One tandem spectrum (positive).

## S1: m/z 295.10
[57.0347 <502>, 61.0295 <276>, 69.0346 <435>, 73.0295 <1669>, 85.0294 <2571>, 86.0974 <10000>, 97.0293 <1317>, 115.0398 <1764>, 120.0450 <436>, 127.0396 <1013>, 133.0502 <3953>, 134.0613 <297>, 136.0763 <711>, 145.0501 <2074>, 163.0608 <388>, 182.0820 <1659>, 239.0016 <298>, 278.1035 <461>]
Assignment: Small ions: 127.0396 C6H7O3+, 115.0398 C5H7O3+, 97.0293 C5H5O2+, 86.0974 C5H12N+, 85.0294 C4H5O2+, 73.0295 C3H5O2+. Commonly read as 86.0974 (leucine or isoleucine immonium), though other structures fit. Retention time: 6.6 min.

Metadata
Species: Avena barbata
Mass spectrometer: Q Exactive
Preparation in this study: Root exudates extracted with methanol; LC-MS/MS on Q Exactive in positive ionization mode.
Sample: method: positive mode, MS/MS, Q Exactive; extract: methanol; material: root exudate; setting: hydroponic culture; time: 9 weeks
Data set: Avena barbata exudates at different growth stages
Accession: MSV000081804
